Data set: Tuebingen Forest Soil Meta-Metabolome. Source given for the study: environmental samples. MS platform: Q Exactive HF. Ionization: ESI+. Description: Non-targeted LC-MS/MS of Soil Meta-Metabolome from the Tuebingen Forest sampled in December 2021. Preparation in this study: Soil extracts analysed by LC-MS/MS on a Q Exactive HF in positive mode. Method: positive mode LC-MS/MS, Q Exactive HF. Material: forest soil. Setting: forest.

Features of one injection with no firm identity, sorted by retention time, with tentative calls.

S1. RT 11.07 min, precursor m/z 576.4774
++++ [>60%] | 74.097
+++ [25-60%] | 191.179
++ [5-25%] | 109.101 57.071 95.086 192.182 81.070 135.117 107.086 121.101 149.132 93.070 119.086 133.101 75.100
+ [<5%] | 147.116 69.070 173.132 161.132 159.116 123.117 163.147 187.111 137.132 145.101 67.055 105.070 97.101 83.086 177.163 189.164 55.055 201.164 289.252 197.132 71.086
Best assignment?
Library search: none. Ranked ion formulas (unconfirmed): C39H62NO2+, score 0.88. Under C39H62NO2+: fragment formulas: 191.179 C14H23+, 161.132 C12H17+, 149.132 C11H17+, 119.086 C9H11+, 109.101 C8H13+, 107.086 C8H11+, 95.086 C7H11+, 93.070 C7H9+, 81.070 C6H9+, 74.097 C4H12N+, 69.070 C5H9+, 57.071 C4H9+.

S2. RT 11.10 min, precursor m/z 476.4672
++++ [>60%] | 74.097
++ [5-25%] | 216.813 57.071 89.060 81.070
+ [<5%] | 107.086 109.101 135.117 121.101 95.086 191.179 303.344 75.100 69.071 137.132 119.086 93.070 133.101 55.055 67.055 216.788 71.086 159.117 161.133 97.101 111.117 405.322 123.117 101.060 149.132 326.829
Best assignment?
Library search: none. Formula: undetermined. Small ions: 89.060 C4H9O2+, 81.070 C6H9+, 74.097 C4H12N+.

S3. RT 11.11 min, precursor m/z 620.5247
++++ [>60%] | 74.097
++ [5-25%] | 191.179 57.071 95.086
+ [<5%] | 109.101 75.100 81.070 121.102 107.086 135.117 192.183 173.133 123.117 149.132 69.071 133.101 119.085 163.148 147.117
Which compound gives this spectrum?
Ion formula probably C38H70NO5+. (p = 0.77).
Peak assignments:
  57.071 C4H9+
  95.086 C7H11+
  109.101 C8H13+
  191.179 C14H23+

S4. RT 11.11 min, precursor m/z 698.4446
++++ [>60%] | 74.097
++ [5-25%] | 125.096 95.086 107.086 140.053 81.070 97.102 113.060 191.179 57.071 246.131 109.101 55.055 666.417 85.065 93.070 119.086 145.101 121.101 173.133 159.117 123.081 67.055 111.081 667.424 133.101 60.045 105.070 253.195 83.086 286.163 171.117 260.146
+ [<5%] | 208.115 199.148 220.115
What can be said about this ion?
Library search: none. Formula: undetermined. Small ions: 171.117 C13H15+, 125.096 C8H13O+, 123.081 C8H11O+, 119.086 C9H11+, 113.060 C6H9O2+, 111.081 C7H11O+, 109.101 C8H13+, 107.086 C8H11+, 105.070 C8H9+, 97.102 C7H13+, 95.086 C7H11+, 93.070 C7H9+, 85.065 C5H9O+, 83.086 C6H11+, 81.070 C6H9+, 74.097 C4H12N+.

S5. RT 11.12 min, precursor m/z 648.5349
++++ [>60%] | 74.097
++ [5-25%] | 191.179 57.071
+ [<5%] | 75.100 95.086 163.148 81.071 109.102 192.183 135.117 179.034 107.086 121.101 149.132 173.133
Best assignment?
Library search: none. Ranked ion formulas (unconfirmed): C43H70NO3+, score 0.61. Under C43H70NO3+: fragments: 191.179 C14H23+, 95.086 C7H11+, 74.097 C4H12N+, 57.071 C4H9+.

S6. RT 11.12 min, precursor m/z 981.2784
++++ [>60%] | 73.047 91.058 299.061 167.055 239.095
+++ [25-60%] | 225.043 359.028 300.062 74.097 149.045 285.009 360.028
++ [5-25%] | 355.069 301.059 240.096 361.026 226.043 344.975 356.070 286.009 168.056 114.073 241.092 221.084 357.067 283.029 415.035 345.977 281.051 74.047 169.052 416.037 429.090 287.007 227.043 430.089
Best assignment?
Reads as siloxane background ion. (p = 0.95)

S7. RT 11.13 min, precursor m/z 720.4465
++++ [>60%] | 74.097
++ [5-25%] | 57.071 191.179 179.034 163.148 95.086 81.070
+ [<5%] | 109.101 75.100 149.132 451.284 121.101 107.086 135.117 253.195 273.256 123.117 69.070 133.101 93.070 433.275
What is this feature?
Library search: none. Ranked ion formulas (unconfirmed): C43H62NO8+, score 0.56. Top candidate: [M+H]+ of C43H61NO8. Under C43H62NO8+: main product ions: 191.179 C14H23+, 179.034 C9H7O4+, 163.148 C12H19+, 109.101 C8H13+, 95.086 C7H11+, 81.070 C6H9+, 74.097 C4H12N+, 57.071 C4H9+.

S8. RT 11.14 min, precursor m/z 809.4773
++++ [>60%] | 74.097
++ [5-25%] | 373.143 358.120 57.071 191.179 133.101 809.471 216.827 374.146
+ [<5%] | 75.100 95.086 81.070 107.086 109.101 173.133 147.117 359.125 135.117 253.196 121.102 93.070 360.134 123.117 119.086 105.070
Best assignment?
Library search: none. Formula: undetermined. Small ions: 74.097 C4H12N+.

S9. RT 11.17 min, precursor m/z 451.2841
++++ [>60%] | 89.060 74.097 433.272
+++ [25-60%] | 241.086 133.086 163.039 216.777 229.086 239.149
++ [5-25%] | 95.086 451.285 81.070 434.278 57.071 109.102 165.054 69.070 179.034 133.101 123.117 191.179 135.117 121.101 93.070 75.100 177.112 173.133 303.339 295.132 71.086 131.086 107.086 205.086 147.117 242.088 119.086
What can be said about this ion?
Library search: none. Formula: undetermined. Small ions: 119.086 C9H11+, 109.102 C8H13+, 107.086 C8H11+, 95.086 C7H11+, 93.070 C7H9+, 89.060 C4H9O2+, 81.070 C6H9+, 74.097 C4H12N+, 71.086 C5H11+, 69.070 C5H9+.

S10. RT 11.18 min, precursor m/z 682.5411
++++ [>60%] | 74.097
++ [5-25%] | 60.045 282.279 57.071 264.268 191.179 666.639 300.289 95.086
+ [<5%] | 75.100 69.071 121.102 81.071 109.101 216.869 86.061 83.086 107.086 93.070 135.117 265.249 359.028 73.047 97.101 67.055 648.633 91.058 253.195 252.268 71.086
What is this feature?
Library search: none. Ranked ion formulas (unconfirmed): C43H72NO5+, score 0.43. Small ions: 95.086 C7H11+, 74.097 C4H12N+.

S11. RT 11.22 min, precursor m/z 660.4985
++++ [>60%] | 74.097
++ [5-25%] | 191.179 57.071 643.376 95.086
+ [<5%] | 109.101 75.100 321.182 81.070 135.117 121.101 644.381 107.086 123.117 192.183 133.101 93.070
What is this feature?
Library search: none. Ranked ion formulas (unconfirmed): C43H66NO4+, score 0.64. Under C43H66NO4+: main product ions: 191.179 C14H23+, 109.101 C8H13+, 95.086 C7H11+, 57.071 C4H9+.

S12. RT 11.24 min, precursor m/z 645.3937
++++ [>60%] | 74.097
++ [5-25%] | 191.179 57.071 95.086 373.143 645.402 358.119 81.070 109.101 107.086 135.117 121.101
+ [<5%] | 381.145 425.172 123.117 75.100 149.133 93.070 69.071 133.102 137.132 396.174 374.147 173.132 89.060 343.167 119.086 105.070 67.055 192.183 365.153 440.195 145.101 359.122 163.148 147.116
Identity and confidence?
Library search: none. Formula: undetermined. Small ions: 109.101 C8H13+, 107.086 C8H11+, 95.086 C7H11+, 81.070 C6H9+, 74.097 C4H12N+.

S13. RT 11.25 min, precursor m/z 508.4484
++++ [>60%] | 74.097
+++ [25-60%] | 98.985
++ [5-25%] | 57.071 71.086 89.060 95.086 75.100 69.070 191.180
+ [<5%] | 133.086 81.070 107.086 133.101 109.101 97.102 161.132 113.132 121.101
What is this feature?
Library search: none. Ranked ion formulas (unconfirmed): C28H63NO4P+, score 0.74. Under C28H63NO4P+: peaks explained: 191.180 C14H23+, 98.985 H4O4P+, 95.086 C7H11+, 74.097 C4H12N+, 71.086 C5H11+, 69.070 C5H9+, 57.071 C4H9+.

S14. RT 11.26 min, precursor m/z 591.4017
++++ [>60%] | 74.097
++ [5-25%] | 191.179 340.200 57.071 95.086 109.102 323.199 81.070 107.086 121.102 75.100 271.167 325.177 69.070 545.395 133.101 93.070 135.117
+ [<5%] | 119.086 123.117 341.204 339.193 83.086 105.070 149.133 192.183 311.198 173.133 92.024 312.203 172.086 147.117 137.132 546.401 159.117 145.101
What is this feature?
Composition C36H56NaO5+; not identified further. This ion alone may not settle the call. Some main peaks are unassigned, so the spectrum may be mixed.

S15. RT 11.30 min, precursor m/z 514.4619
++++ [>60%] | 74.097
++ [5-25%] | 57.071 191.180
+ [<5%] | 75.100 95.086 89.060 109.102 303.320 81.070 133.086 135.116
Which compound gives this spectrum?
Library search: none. Ranked ion formulas (unconfirmed): C34H60NO2+, score 0.88. Top candidate: [M+H]+ of C34H59NO2. Under C34H60NO2+: fragments: 191.180 C14H23+, 74.097 C4H12N+, 57.071 C4H9+.
